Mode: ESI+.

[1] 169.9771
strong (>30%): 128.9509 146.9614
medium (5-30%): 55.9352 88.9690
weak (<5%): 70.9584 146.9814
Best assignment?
Likely inorganic or metal-containing ion. Confidence 0.80. tR 5.9 min.

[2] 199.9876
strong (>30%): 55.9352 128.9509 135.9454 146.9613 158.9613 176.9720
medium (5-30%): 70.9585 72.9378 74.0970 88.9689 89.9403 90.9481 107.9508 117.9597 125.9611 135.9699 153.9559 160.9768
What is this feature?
Likely inorganic or metal-containing ion. Confidence 0.80. tR 6.0 min.

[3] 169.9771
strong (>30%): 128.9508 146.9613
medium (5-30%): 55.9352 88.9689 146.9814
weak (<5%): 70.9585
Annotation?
Likely inorganic or metal-containing ion. Confidence 0.80. tR 6.1 min.

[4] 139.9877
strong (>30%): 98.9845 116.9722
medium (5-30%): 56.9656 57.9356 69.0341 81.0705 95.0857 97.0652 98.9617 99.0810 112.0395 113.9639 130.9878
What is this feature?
Not annotated. tR 6.3 min.

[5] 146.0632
strong (>30%): 55.0551 [C4H7+ (C2H5NOS lost)] 61.0114 [C2H5S+ (C4H7NO lost)] 65.0063 [CH5OS+ (C5H7N lost)] 82.0657 [C5H8N+ (CH4OS lost)] 87.0268 [C4H7S+ (C2H5NO lost)] 98.0604 [C5H8NO+ (CH4S lost)] 101.0423 [C5H9S+ (CH3NO lost)] 146.0633 [precursor]
medium (5-30%): 58.9957 [C2H3S+ (C4H9NO lost)] 62.9297 70.0658 [C4H8N+ (C2H4OS lost)] 75.0269 [C3H7S+ (C3H5NO lost)] 81.0340 [C5H5O+ (CH7NS lost)] 118.0654 121.9663 122.0193 123.9645 129.0369 [C6H9OS+ (NH3 lost)]
Which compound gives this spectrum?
[M+H]+ of C6H11NOS; best candidate, uncertain: 5-methylsulfinylpentyl nitrile, C[S+]([O-])CCCCC#N. Likely class: Sulfoxides. Confidence 0.66. tR 6.3 min.
Chance of each structure for C6H11NOS [M+H]+: 0.66 5-methylsulfinylpentyl nitrile, C[S+]([O-])CCCCC#N; 0.34 other

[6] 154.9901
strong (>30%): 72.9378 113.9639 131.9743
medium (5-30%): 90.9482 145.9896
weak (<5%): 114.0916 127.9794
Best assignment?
Likely inorganic or metal-containing ion. Confidence 0.80. tR 6.4 min.

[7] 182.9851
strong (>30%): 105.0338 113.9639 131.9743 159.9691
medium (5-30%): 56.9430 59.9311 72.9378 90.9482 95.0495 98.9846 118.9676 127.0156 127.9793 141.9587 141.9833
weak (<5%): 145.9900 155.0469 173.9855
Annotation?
Likely inorganic or metal-containing ion. Confidence 0.80. tR 6.4 min.

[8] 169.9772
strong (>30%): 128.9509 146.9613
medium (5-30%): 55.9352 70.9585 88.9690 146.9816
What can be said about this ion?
Likely inorganic or metal-containing ion. Confidence 0.80. tR 6.5 min.

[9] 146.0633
strong (>30%): 55.0551 [C4H7+ (C2H5NOS lost)] 61.0115 [C2H5S+ (C4H7NO lost)] 65.0063 [CH5OS+ (C5H7N lost)] 82.0657 [C5H8N+ (CH4OS lost)] 87.0268 [C4H7S+ (C2H5NO lost)] 98.0605 [C5H8NO+ (CH4S lost)] 101.0424 [C5H9S+ (CH3NO lost)] 146.0634 [precursor]
medium (5-30%): 53.0394 [C4H5+ (C2H7NOS lost)] 58.9957 [C2H3S+ (C4H9NO lost)] 70.0658 [C4H8N+ (C2H4OS lost)] 75.0269 [C3H7S+ (C3H5NO lost)] 81.0341 [C5H5O+ (CH7NS lost)] 118.0652 121.9663 122.0194 123.9646 129.0371 [C6H9OS+ (NH3 lost)]
What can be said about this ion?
[M+H]+ of C6H11NOS; best candidate, uncertain: 5-methylsulfinylpentyl nitrile, C[S+]([O-])CCCCC#N. Likely class: Sulfoxides. Confidence 0.65. tR 6.5 min.
Chance of each structure for C6H11NOS [M+H]+: 0.65 5-methylsulfinylpentyl nitrile, C[S+]([O-])CCCCC#N; 0.35 other

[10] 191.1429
strong (>30%): 149.0234 191.1429 [precursor]
medium (5-30%): 69.0706 [C5H9+ (C8H10O lost)] 71.0500 [C4H7O+ (C9H12 lost)] 105.0702 [C8H9+ (C5H10O lost)] 107.0860 [C8H11+ (C5H8O lost)] 109.0651 [C7H9O+ (C6H10 lost)] 109.1015 [C8H13+ (C5H6O lost)] 121.0285 121.1012 [C9H13+ (C4H6O lost)] 123.0805 [C8H11O+ (C5H8 lost)] 128.0530 131.0855 [C10H11+ (C3H8O lost)] 133.1012 [C10H13+ (C3H6O lost)] 135.0805 [C9H11O+ (C4H8 lost)] 145.1013 [C11H13+ (C2H6O lost)] 150.0267 173.1325 [C13H17+ (H2O lost)]
Best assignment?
Ion formula C13H19O+; adduct and structure open. Confidence 1.00. tR 6.5 min.

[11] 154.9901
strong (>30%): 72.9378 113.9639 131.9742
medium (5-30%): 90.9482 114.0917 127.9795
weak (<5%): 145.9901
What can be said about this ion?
Likely inorganic or metal-containing ion. Confidence 0.80. tR 6.6 min.

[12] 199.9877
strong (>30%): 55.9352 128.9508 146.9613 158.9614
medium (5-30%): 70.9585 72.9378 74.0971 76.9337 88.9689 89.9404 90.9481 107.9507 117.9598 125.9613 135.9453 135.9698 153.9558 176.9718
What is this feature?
Likely inorganic or metal-containing ion. Confidence 0.80. tR 6.6 min.

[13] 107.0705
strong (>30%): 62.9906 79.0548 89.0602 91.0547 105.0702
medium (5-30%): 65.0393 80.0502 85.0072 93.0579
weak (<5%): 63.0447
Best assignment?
Likely Diethylene glycol, OCCOCCO (C4H10O3, [M+H]+). Some main peaks are unassigned, so the spectrum may be mixed. tR 6.6 min.

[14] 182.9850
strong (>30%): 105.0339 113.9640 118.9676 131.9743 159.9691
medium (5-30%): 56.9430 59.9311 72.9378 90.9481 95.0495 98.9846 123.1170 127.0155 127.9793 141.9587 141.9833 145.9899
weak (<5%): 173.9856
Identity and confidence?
Likely inorganic or metal-containing ion. Confidence 0.80. tR 6.7 min.

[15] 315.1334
strong (>30%): 227.1177 [C14H15N2O+ (C3H4O3 lost)] 255.1126 [C15H15N2O2+ (C2H4O2 lost)] 269.1284 [C16H17N2O2+ (CH2O2 lost)] 287.1385 297.1230 [C17H17N2O3+ (H2O lost)] 315.1335 [precursor]
medium (5-30%): 182.0963 [C13H12N+ (C4H7NO4 lost)] 183.0910 184.0997 199.1229 [C13H15N2+ (C4H4O4 lost)] 211.0869 [C13H11N2O+ (C4H8O3 lost)] 212.0947 [C13H12N2O+•] 228.1210 253.1335 [C16H17N2O+ (CH2O3 lost)] 256.1155 270.1314 288.1418 298.1258
What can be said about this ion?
[M+H]+ of C17H18N2O4; a weak lead is C=CC1=C(C)C(=O)NC1=Cc1[nH]c(C=O)c(CCC(=O)O)c1C or something close to it. Likely class: Tetrapyrroles and derivatives. Confidence 0.51. tR 6.8 min.
Chance of each structure for C17H18N2O4 [M+H]+: 0.27 C=CC1=C(C)C(=O)NC1=Cc1[nH]c(C=O)c(CCC(=O)O)c1C; 0.23 C=CC1=C(C)C(=Cc2[nH]c(C=O)c(CCC(=O)O)c2C)NC1=O; 0.50 other

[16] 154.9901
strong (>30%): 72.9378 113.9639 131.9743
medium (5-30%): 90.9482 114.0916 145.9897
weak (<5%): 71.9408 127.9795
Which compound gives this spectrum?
Likely inorganic or metal-containing ion. Confidence 0.80. tR 6.9 min.

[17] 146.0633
strong (>30%): 55.0551 [C4H7+ (C2H5NOS lost)] 61.0115 [C2H5S+ (C4H7NO lost)] 65.0063 [CH5OS+ (C5H7N lost)] 82.0657 [C5H8N+ (CH4OS lost)] 87.0269 [C4H7S+ (C2H5NO lost)] 98.0605 [C5H8NO+ (CH4S lost)] 101.0424 [C5H9S+ (CH3NO lost)] 146.0633 [precursor]
medium (5-30%): 58.9958 [C2H3S+ (C4H9NO lost)] 62.9299 70.0658 [C4H8N+ (C2H4OS lost)] 75.0269 [C3H7S+ (C3H5NO lost)] 81.0341 [C5H5O+ (CH7NS lost)] 118.0654 121.9663 122.0196 123.9645 129.0370 [C6H9OS+ (NH3 lost)]
What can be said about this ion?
[M+H]+ of C6H11NOS; best candidate, uncertain: 5-methylsulfinylpentyl nitrile, C[S+]([O-])CCCCC#N. Confidence 0.54. tR 6.9 min.
Chance of each structure for C6H11NOS [M+H]+: 0.54 5-methylsulfinylpentyl nitrile, C[S+]([O-])CCCCC#N; 0.46 other

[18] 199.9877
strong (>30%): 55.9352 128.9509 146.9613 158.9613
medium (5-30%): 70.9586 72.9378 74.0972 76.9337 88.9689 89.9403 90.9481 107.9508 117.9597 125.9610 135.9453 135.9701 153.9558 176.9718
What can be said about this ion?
Likely inorganic or metal-containing ion. Confidence 0.80. tR 7.0 min.

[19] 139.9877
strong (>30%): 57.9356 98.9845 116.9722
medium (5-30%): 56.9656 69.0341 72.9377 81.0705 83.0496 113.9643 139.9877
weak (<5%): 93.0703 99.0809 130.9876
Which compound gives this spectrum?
Unknown. tR 7.0 min.

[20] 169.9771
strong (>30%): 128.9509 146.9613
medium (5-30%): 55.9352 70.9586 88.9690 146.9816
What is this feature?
Likely inorganic or metal-containing ion. Confidence 0.80. tR 7.0 min.

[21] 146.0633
strong (>30%): 55.0551 [C4H7+ (C2H5NOS lost)] 61.0114 [C2H5S+ (C4H7NO lost)] 65.0063 [CH5OS+ (C5H7N lost)] 82.0657 [C5H8N+ (CH4OS lost)] 87.0268 [C4H7S+ (C2H5NO lost)] 98.0604 [C5H8NO+ (CH4S lost)] 101.0423 [C5H9S+ (CH3NO lost)] 146.0633 [precursor]
medium (5-30%): 53.0394 [C4H5+ (C2H7NOS lost)] 58.9957 [C2H3S+ (C4H9NO lost)] 70.0659 [C4H8N+ (C2H4OS lost)] 75.0269 [C3H7S+ (C3H5NO lost)] 81.0341 [C5H5O+ (CH7NS lost)] 118.0654 121.9663 122.0193 123.9644 129.0370 [C6H9OS+ (NH3 lost)]
Identity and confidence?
[M+H]+ of C6H11NOS; best candidate, uncertain: 5-methylsulfinylpentyl nitrile, C[S+]([O-])CCCCC#N. Likely class: Sulfoxides. Confidence 0.65. tR 7.1 min.
Chance of each structure for C6H11NOS [M+H]+: 0.65 5-methylsulfinylpentyl nitrile, C[S+]([O-])CCCCC#N; 0.35 other

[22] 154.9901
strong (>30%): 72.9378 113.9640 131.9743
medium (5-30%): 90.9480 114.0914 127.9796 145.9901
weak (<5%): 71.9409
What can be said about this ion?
Likely inorganic or metal-containing ion. Confidence 0.80. tR 7.3 min.

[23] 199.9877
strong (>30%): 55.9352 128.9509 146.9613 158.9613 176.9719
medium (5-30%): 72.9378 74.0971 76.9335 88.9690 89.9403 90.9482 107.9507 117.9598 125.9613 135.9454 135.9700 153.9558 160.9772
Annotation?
Likely inorganic or metal-containing ion. Confidence 0.80. tR 7.4 min.

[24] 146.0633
strong (>30%): 55.0550 [C4H7+ (C2H5NOS lost)] 61.0114 [C2H5S+ (C4H7NO lost)] 82.0657 [C5H8N+ (CH4OS lost)] 87.0268 [C4H7S+ (C2H5NO lost)] 98.0604 [C5H8NO+ (CH4S lost)] 101.0423 [C5H9S+ (CH3NO lost)] 146.0633 [precursor]
medium (5-30%): 53.0394 [C4H5+ (C2H7NOS lost)] 58.9958 [C2H3S+ (C4H9NO lost)] 62.9298 65.0063 [CH5OS+ (C5H7N lost)] 70.0658 [C4H8N+ (C2H4OS lost)] 75.0268 [C3H7S+ (C3H5NO lost)] 81.0340 [C5H5O+ (CH7NS lost)] 118.0650 121.9662 123.9644 129.0369 [C6H9OS+ (NH3 lost)]
What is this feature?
[M+H]+ of C6H11NOS; best candidate, uncertain: 5-methylsulfinylpentyl nitrile, C[S+]([O-])CCCCC#N. Confidence 0.54. tR 7.5 min.
Chance of each structure for C6H11NOS [M+H]+: 0.54 5-methylsulfinylpentyl nitrile, C[S+]([O-])CCCCC#N; 0.46 other

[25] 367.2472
strong (>30%): 59.0499 [C3H7O+] 81.0705 [C6H9+] 157.0972 275.2002 [C18H27O2+ (C3H8O3 lost)] 349.2370 [C21H33O4+ (H2O lost)]
medium (5-30%): 67.0548 [C5H7+] 69.0704 [C5H9+] 95.0860 [C7H11+] 101.0601 [C5H9O2+] 105.0698 [C8H9+] 109.0652 [C7H9O+] 114.0914 117.0913 [C6H13O2+] 119.0859 [C9H11+] 126.0222 175.1332 [C9H19O3+ (C12H16O2 lost)] 211.1440 325.9933
Annotation?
Tentative composition C21H35O5+. Confidence 0.85. tR 7.6 min.
Chance of each structure for C21H34O5 [M+H]+: 0.25 Cortolone, CC12CCC(O)CC1CCC1C2C(=O)CC2(C)C1CCC2(O)C(O)CO; 0.75 other

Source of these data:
Study design: Arabidopsis Col-0 plants were locally inoculated with avirulent or virulent Pseudomonas syringae, or MgCl2 as control, to induce systemic acquired resistance. Metabolomics of local infected leaves and uninfected distal leaves was compared.
This injection: run type: pooled QC
Study: MetaboLights MTBLS1550 - GNPS Metabolomics analysis identifies metabolites associated with systemic acquired resistance in Arabidopsis
